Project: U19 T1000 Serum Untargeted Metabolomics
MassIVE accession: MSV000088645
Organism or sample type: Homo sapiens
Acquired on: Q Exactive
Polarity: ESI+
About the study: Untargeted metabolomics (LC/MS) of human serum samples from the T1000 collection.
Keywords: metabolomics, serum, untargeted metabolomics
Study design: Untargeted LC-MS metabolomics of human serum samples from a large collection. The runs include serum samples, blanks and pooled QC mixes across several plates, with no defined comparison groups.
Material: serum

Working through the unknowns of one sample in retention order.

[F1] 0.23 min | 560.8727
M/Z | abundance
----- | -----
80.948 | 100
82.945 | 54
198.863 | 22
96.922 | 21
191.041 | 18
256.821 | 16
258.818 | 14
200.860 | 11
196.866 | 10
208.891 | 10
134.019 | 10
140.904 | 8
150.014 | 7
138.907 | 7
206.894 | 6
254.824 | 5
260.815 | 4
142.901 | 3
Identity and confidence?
Likely inorganic or metal-containing ion. Estimated probability 0.80.

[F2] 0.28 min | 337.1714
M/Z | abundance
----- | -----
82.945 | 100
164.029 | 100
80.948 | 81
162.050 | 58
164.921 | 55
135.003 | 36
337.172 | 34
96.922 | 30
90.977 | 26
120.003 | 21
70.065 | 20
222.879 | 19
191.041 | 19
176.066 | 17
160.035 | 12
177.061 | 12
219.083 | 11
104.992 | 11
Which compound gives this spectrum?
Low-mass fragments fit 70.065 C4H8N+. Often a marker: 70.065 (proline immonium); isomers are possible.

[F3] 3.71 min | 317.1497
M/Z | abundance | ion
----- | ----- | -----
299.139 | 100 | C17H19N2O3+ (H2O lost)
300.142 | 24 | 
287.139 | 13 | C16H19N2O3+ (CH2O lost)
227.118 | 8 | C14H15N2O+ (C3H6O3 lost)
284.113 | 6 | 
251.962 | 5 | 
283.108 | 5 | C16H15N2O3+ (CH6O lost)
232.890 | 4 | 
277.188 | 4 | 
256.016 | 4 | 
176.137 | 4 | 
57.995 | 3 | 
141.834 | 3 | 
105.846 | 3 | 
90.977 | 3 | 
59.918 | 3 | 
Best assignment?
Tentative composition C17H21N2O4+. Estimated probability 0.53.

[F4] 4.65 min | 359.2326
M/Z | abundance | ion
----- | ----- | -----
74.097 | 100 | C4H12N+
286.144 | 27 | C17H20NO3+ (C4H11N lost)
90.977 | 13 | 
201.055 | 9 | C12H9O3+
287.147 | 6 | 
342.391 | 5 | 
115.952 | 5 | 
340.419 | 4 | 
218.065 | 4 | 
55.922 | 3 | 
50.003 | 3 | 
56.902 | 3 | 
Best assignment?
Tentative composition C21H31N2O3+. Another ion of the same compound would help confirm this. Estimated probability 0.58.
